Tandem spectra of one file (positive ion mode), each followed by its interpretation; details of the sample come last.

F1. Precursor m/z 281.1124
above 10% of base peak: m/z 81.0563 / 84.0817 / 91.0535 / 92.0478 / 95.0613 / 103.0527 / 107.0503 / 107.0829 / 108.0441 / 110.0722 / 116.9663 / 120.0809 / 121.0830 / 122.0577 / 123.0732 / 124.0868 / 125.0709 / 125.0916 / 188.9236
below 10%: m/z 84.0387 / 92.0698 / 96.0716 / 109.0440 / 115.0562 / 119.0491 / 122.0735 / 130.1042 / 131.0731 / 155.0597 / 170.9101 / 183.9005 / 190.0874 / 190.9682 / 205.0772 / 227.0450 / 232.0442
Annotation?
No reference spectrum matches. No confident formula. Small ions: 125.0709 C6H9N2O+, 124.0868 C6H10N3+, 120.0809 C8H10N+, 108.0441 C6H6NO+, 92.0698 C3H10NO2+, 91.0535 C7H7+. Often a marker: 120.0809 (phenylalanine immonium), 91.0535 (benzyl or tropylium); isomers are possible. Retention 1.1 min.

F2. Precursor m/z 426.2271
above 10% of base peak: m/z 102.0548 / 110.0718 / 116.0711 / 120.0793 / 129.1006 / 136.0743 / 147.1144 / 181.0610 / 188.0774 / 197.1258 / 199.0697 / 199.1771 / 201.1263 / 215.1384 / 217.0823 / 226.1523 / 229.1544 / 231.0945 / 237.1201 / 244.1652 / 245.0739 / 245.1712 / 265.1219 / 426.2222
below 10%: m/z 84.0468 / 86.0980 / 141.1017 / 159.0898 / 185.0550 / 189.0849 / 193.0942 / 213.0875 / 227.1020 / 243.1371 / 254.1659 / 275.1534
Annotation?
Ion formula probably C25H32NO5+. This scan alone may not settle the call. Some main peaks are unassigned, so the spectrum may be mixed. Retention 3.0 min.

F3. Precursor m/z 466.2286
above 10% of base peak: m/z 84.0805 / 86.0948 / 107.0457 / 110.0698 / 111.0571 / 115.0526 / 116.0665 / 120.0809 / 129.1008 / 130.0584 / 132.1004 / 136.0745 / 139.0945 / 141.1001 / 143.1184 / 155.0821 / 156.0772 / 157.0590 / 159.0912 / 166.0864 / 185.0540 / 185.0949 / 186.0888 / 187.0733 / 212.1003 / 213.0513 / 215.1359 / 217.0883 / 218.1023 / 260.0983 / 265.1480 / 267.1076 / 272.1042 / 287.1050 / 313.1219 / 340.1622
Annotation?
Ion formula probably C21H32N5O7+. This scan alone may not settle the call. Retention 3.0 min.
Peaks: 84.0805: C5H10N+; 107.0457: C2H7N2O3+; 120.0809: C8H10N+; 136.0745: C8H10NO+; 143.1184: C7H15N2O+; 155.0821: C7H11N2O2+; 156.0772: C6H10N3O2+; 159.0912: C10H11N2+; 166.0864: C9H12NO2+; 185.0540: C5H7N5O3+•; 185.0949: C13H13O+; 187.0733: C10H9N3O+•; 217.0883: C16H11N+•; 260.0983: C8H14N5O5+; 267.1076: C11H15N4O4+ (C10H17NO3 lost); 272.1042: C16H16O4+•
Candidates for C21H31N5O7 [M+H]+, with the chance of each: 10% CC(C)C(NC(=O)C(Cc1ccccc1)NC(=O)C(CO)NC(=O)C(N)CC(N)=O)C(=O)O (in silico); 90% not listed

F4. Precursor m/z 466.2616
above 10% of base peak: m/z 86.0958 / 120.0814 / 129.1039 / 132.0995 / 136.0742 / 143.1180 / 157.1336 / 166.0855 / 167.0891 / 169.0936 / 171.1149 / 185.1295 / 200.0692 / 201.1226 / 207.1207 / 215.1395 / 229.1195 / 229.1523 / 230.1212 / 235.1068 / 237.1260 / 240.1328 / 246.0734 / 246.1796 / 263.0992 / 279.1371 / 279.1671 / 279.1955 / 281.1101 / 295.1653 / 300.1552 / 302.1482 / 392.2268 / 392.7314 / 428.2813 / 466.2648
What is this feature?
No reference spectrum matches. No confident formula. Small ions: 157.1336 C8H17N2O+, 143.1180 C7H15N2O+, 86.0958 C5H12N+. Often a marker: 86.0958 (leucine or isoleucine immonium); isomers are possible. Retention 3.8 min.

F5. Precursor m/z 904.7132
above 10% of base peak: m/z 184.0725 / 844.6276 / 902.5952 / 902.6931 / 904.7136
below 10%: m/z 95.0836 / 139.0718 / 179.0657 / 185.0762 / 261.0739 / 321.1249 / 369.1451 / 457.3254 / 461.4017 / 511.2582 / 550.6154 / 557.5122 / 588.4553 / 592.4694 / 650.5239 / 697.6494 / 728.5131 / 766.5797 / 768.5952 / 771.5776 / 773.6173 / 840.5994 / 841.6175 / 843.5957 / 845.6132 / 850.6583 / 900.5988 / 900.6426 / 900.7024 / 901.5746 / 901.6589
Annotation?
Likely the lipid PC O-46:6 (C54H98NO7P, [M+H]+). Retention 12.6 min.
Peaks: 592.4694: C32H67NO6P+; 697.6494: C47H85O3+; 904.7136: precursor

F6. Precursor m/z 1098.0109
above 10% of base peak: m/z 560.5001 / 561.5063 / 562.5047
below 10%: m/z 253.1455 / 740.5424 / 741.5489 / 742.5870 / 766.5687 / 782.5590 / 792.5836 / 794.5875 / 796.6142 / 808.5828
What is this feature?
The ion is C68H134N2NaO6+. This ion alone may not settle the call. Some main peaks are unassigned, so the spectrum may be mixed. Retention 12.7 min.

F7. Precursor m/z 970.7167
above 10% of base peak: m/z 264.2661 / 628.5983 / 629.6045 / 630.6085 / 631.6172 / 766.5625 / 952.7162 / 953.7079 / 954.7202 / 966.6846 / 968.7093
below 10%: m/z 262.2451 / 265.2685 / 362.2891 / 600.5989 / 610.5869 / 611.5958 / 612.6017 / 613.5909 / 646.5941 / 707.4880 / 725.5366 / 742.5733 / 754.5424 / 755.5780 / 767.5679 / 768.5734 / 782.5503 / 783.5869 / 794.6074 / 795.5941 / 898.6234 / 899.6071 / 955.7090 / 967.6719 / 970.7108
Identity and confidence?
C54H100NO13+; most likely C54H99NO13 as [M+H]+. No structure assigned. Retention 12.9 min.

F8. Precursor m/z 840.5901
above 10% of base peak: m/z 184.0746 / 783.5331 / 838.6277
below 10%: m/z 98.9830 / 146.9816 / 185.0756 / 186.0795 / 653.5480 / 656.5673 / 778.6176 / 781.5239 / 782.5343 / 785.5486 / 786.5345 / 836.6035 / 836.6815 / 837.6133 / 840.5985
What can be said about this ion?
Ion formula probably C48H84NNaO7P+. This ion alone may not settle the call. Retention 13.1 min.
Peaks: 146.9816: C2H5NaO4P+; 785.5486: C47H78O7P+ (CH6NNa lost)

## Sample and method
Species: Homo sapiens
Instrument: maXis
Preparation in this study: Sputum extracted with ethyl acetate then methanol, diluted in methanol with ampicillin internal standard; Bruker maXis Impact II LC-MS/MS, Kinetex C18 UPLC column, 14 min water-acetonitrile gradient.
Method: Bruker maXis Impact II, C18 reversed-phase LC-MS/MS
Extract: ethyl acetate and methanol
Material: sputum
Clinical group: cystic fibrosis
Study: Longitudinal CF Sputum Samples
